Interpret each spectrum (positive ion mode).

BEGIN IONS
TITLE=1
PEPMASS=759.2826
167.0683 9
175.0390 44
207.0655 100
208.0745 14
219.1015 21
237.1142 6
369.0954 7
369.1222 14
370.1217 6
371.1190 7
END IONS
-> Ion C38H47O16+, likely [M+H]+ of C38H46O16; structure open. This scan alone may not settle the call. tR 3.8 min.
Peaks:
  371.1190: C13H23O12+
  369.0954: C20H17O7+
  237.1142: C13H17O4+
  219.1015: C13H15O3+
  207.0655: C11H11O4+
  175.0390: C10H7O3+
Possible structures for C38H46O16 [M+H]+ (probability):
  COc1cc(CC2COC(c3cc(OC)c(O)c(OC)c3)C2COC2OC(COC(=O)C=Cc3cc(OC)c(O)c(OC)c3)C(O)C(O)C2O)ccc1O (in silico) (0.11)
  none of these (0.89)

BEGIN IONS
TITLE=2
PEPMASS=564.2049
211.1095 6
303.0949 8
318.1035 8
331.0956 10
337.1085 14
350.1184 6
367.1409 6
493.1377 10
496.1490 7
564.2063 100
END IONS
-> Ion C25H35NNaO12+, likely [M+Na]+ of C25H35NO12; structure open. This ion alone may not settle the call. tR 3.8 min.
Peaks:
  564.2063: C25H35NNaO12+ precursor
  367.1409: C18H23O8+
  337.1085: C11H22NaO10+
  318.1035: C9H20NO11+
  211.1095: C13H16NaO+

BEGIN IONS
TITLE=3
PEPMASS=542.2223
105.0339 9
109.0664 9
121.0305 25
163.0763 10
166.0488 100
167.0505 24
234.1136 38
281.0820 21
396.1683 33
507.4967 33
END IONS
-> Ion C25H36NO12+, likely [M+H]+ of C25H35NO12; structure open. This scan alone may not settle the call. tR 3.9 min.
Peaks:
  396.1683: C19H26NO8+
  281.0820: C17H13O4+
  234.1136: C13H16NO3+
  166.0488: C8H8NO3+
  163.0763: C10H11O2+
  109.0664: C7H9O+
  105.0339: C7H5O+

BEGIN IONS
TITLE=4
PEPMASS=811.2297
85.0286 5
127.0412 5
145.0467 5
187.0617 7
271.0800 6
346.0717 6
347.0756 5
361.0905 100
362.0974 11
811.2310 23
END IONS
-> Best ion formula, uncertain: C36H43O21+. tR 3.9 min.
Peaks:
  811.2310: C36H43O21+ precursor
  361.0905: C18H17O8+
  347.0756: C17H15O8+
  271.0800: C12H15O7+
  187.0617: C8H11O5+
  85.0286: C4H5O2+

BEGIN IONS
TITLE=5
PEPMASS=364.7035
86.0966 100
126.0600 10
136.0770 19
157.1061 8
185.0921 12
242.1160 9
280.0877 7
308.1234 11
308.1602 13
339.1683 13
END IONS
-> Fragments with one fitting formula: 136.0770 C8H10NO+, 86.0966 C5H12N+. Possible markers: 136.0770 (tyrosine immonium), 86.0966 (leucine or isoleucine immonium). No confident formula. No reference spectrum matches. tR 3.9 min.

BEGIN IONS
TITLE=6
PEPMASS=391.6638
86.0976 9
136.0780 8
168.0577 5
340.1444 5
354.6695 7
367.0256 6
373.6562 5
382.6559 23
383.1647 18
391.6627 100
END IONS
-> Precursor loses H2O to 373.6562. Fragments with one fitting formula: 86.0976 C5H12N+. Possible markers: 86.0976 (leucine or isoleucine immonium). No confident formula. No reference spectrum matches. tR 3.9 min.

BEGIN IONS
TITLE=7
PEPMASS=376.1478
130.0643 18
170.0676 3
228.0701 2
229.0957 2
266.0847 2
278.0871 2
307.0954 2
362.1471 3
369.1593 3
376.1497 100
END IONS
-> Ion C18H22N3O6+, likely [M+H]+ of C18H21N3O6; structure open. This scan alone may not settle the call. tR 3.9 min.
Peaks:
  376.1497: C18H22N3O6+ precursor
  229.0957: C13H13N2O2+
  170.0676: C4H12NO6+
  130.0643: C9H8N+
Possible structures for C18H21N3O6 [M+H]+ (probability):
  CC(NC(=O)CCC(NC(=O)Cc1c[nH]c2ccccc12)C(=O)O)C(=O)O (in silico) (0.08)
  CCOC(=O)C(NC(=O)C(Cc1c[nH]c2ccccc12)=NO)C(=O)OCC (0.03)
  none of these (0.89)

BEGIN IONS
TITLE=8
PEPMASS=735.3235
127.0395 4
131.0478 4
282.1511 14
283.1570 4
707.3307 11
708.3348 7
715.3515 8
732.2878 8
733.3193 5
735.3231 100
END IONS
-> Ion C37H44N8NaO7+, likely [M+Na]+ of C37H44N8O7; structure open. This scan alone may not settle the call. tR 4.0 min.
Peaks:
  735.3231: C37H44N8NaO7+ precursor
  707.3307: C36H44N8NaO6+ (CO lost)
  127.0395: C6H7O3+

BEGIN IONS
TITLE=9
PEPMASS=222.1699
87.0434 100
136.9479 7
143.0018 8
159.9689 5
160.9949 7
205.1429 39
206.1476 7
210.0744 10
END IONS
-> Best ion formula, uncertain: C10H24NO4+. tR 4.0 min.
Peaks:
  205.1429: C10H21O4+ (NH3 lost)
  87.0434: C4H7O2+

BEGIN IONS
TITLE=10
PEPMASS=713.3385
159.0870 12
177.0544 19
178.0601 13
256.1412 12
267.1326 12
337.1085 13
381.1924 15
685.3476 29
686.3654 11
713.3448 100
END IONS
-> Ion C37H45N8O7+, likely [M+H]+ of C37H44N8O7; structure open. This scan alone may not settle the call. tR 4.0 min.
Peaks:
  713.3448: C37H45N8O7+ precursor
  685.3476: C36H45N8O6+ (CO lost)
  177.0544: C10H9O3+
  159.0870: C5H11N4O2+
Possible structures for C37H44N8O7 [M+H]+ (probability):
  CC1NC(=O)CNC(=O)CNC(=O)C(Cc2ccccc2)NC(=O)C(Cc2c[nH]c3ccccc23)NC(=O)C2CCCN2C(=O)C2CCCN2C1=O (in silico) (0.17)
  none of these (0.83)

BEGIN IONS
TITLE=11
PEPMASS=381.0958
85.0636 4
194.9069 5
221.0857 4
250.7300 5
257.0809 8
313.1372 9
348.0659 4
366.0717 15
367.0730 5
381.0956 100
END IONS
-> Best ion formula, uncertain: C19H18NaO7+. This scan alone may not settle the call. tR 4.0 min.

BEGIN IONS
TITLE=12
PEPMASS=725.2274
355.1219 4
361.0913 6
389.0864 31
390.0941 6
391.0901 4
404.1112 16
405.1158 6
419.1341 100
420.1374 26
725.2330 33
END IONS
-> [M+H]+ of C33H40O18; a weak lead is Natsudaidain 3-(4-O-3-hydroxy-3-methylglutaroylglucoside), COc1ccc(-c2oc3c(OC)c(OC)c(OC)c(OC)c3c(=O)c2OC2OC(CO)C(OC(=O)CC(C)(O)CC(=O)O)C(O)C2O)cc1OC or something close to it. tR 4.1 min.
Peaks:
  725.2330: C33H41O18+ precursor
  419.1341: C21H23O9+
  389.0864: C19H17O9+
  361.0913: C18H17O8+
Possible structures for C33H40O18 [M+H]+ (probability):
  Natsudaidain 3-(4-O-3-hydroxy-3-methylglutaroylglucoside), COc1ccc(-c2oc3c(OC)c(OC)c(OC)c(OC)c3c(=O)c2OC2OC(CO)C(OC(=O)CC(C)(O)CC(=O)O)C(O)C2O)cc1OC (0.43)
  COc1ccc(-c2oc3c(OC)c(OC)c(OC)c(OC)c3c(=O)c2OC2OC(COC(=O)CC(C)(O)CC(=O)O)C(O)C(O)C2O)cc1OC (0.36)
  none of these (0.21)

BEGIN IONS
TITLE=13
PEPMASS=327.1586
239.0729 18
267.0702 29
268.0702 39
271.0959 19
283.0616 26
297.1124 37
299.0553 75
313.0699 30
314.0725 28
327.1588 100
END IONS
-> Best ion formula, uncertain: C20H23O4+. Some main peaks are unassigned, so the spectrum may be mixed. tR 4.1 min.

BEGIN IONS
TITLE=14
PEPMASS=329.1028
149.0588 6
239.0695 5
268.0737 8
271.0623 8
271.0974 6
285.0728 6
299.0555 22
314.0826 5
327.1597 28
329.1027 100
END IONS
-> Ion C18H17O6+, likely [M+H]+ of C18H16O6; structure open. tR 4.1 min.
Peaks:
  329.1027: C18H17O6+ precursor
  299.0555: C16H11O6+ (C2H6 lost)
  271.0974: C16H15O4+ (C2H2O2 lost)
  271.0623: C15H11O5+ (C3H6O lost)
  239.0695: C15H11O3+ (C3H6O3 lost)
  149.0588: C9H9O2+

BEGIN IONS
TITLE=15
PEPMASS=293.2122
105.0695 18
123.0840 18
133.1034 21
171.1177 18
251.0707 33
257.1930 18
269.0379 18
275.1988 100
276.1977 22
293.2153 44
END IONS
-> Best ion formula, uncertain: C18H29O3+. Some main peaks are unassigned, so the spectrum may be mixed. tR 4.1 min.

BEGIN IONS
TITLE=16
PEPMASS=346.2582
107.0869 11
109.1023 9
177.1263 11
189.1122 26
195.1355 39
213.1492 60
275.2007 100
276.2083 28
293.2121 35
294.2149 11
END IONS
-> Best ion formula, uncertain: C18H36NO5+. tR 4.2 min.
Peaks:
  293.2121: C18H29O3+ (2 H2O + NH3 lost)
  275.2007: C18H27O2+ (H9NO3 lost)
  213.1492: C12H21O3+
  189.1122: C9H17O4+
  177.1263: C12H17O+
  109.1023: C8H13+
  107.0869: C8H11+

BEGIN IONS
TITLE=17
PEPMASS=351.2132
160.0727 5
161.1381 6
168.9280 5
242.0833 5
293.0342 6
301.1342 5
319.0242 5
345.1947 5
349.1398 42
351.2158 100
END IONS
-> Best ion formula, uncertain: C18H32NaO5+. This ion alone may not settle the call. tR 4.2 min.

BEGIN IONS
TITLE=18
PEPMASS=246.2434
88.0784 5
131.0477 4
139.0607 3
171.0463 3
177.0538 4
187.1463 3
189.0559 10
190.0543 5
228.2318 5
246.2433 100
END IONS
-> The ion is C14H32NO2+. This scan alone may not settle the call. tR 4.2 min.

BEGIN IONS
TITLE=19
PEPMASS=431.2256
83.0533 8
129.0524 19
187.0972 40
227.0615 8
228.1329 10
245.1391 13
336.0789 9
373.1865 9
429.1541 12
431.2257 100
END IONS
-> Best ion formula, uncertain: C21H35O9+. This scan alone may not settle the call. tR 4.2 min.

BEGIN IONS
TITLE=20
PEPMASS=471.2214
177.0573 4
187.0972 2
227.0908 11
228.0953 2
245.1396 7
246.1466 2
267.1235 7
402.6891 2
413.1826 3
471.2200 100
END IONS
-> Ion C21H36NaO10+, likely [M+Na]+ of C21H36O10; structure open. This scan alone may not settle the call. tR 4.3 min.
Peaks:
  471.2200: C21H36NaO10+ precursor
  267.1235: C14H19O5+
  245.1396: C12H21O5+
  187.0972: C9H15O4+

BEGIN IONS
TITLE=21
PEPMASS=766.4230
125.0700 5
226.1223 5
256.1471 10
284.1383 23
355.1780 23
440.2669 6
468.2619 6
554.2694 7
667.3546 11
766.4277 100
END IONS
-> Ion C38H56N9O8+, likely [M+H]+ of C38H55N9O8; structure open. This scan alone may not settle the call. tR 4.3 min.
Peaks:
  766.4277: C38H56N9O8+ precursor
  667.3546: C33H47N8O7+ (C5H9NO lost)
  226.1223: C15H16NO+

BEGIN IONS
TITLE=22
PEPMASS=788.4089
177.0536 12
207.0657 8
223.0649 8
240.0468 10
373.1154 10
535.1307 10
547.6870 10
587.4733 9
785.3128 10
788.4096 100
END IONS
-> Ion C38H55N9NaO8+, likely [M+Na]+ of C38H55N9O8; structure open. This ion alone may not settle the call. tR 4.3 min.
Peaks:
  788.4096: C38H55N9NaO8+ precursor
  535.1307: C21H20N8NaO8+

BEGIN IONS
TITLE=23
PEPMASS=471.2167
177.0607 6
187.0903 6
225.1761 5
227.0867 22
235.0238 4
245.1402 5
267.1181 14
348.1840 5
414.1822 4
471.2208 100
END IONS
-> Best ion formula, uncertain: C21H36NaO10+. This scan alone may not settle the call. tR 4.3 min.

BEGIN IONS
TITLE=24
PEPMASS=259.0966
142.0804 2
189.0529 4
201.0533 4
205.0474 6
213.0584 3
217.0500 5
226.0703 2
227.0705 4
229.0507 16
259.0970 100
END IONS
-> Ion C15H15O4+, likely [M+H]+ of C15H14O4; structure open. tR 4.3 min.
Peaks:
  259.0970: C15H15O4+ precursor
  229.0507: C13H9O4+ (C2H6 lost)
  227.0705: C14H11O3+ (CH4O lost)
  217.0500: C12H9O4+ (C3H6 lost)
  201.0533: C12H9O3+ (C3H6O lost)
Possible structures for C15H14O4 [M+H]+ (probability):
  Xanthoxyletin, COc1c2c(cc3oc(=O)ccc13)OC(C)(C)C=C2 (0.24)
  5-Methoxyseselin, COc1cc2c(c3oc(=O)ccc13)C=CC(C)(C)O2 (0.07)
  none of these (0.69)

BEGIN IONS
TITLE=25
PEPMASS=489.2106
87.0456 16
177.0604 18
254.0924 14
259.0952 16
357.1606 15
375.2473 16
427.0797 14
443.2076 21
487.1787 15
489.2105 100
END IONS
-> Best ion formula, uncertain: C26H33O9+. This scan alone may not settle the call. tR 4.3 min.

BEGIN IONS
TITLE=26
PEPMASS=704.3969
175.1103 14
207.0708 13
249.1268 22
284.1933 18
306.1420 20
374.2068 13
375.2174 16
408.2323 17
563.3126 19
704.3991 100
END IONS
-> Ion C34H54N7O9+, likely [M+H]+ of C34H53N7O9; structure open. This scan alone may not settle the call. tR 4.5 min.
Peaks:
  704.3991: C34H54N7O9+ precursor
  306.1420: C10H20N5O6+
  284.1933: C9H26N5O5+
  249.1268: C18H17O+

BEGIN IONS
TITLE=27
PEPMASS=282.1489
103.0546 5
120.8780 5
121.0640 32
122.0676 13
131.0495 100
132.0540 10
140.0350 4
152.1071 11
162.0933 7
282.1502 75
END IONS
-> Best ion formula, uncertain: C18H20NO2+. This scan alone may not settle the call. tR 4.5 min.
Peaks:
  282.1502: C18H20NO2+ precursor
  152.1071: C9H14NO+
  131.0495: C9H7O+
  121.0640: C8H9O+
  103.0546: C8H7+

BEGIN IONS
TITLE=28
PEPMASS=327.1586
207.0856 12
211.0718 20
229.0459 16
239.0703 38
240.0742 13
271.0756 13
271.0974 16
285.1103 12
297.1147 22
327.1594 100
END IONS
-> Best ion formula, uncertain: C20H23O4+. tR 4.5 min.

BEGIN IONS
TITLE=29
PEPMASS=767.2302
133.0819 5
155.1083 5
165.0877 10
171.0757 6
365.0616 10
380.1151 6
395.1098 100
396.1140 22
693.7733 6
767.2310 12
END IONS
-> Best ion formula, uncertain: C40H40NaO14+. This scan alone may not settle the call. tR 4.5 min.
Peaks:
  767.2310: C40H40NaO14+ precursor
  165.0877: C8H14NaO2+

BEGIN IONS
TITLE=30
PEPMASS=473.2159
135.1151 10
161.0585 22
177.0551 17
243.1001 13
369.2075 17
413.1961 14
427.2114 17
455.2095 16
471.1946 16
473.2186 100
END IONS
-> Best ion formula, uncertain: C26H33O8+. tR 4.6 min.
Peaks:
  473.2186: C26H33O8+ precursor
  455.2095: C26H31O7+ (H2O lost)
  427.2114: C25H31O6+ (CH2O2 lost)
  413.1961: C24H29O6+ (C2H4O2 lost)
  369.2075: C23H29O4+
  243.1001: C15H15O3+
  177.0551: C10H9O3+
  161.0585: C10H9O2+
Possible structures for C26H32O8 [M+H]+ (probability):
  Obacunoic acid, CC(C)(O)C1CC(=O)C2(C)C(CCC3(C)C(c4ccoc4)OC(=O)C4OC432)C1(C)C=CC(=O)O (0.18)
  CC1(C)OC2CC(=O)OCC23C1CC(O)C1(C)C3CCC2(C)C(c3ccoc3)OC(=O)C3OC321 (0.16)
  Isoobacunoic acid, CC1(C)OC(CC(=O)O)C2(C)C1CC(=O)C1(C)C2CCC2(C)C(c3ccoc3)OC(=O)C3OC321 (0.05)
  none of these (0.61)

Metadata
Source: Citrus sinensis
Mass spectrometer: maXis 4G
Preparation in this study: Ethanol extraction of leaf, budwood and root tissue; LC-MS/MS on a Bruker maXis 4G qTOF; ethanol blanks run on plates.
Strain: Valencia scion
Genotype: rootstock Swingle
Material: Budwood
Disease rating: 4
Health: Sick
Extract: ethanol
Setting: orchard grove
Study: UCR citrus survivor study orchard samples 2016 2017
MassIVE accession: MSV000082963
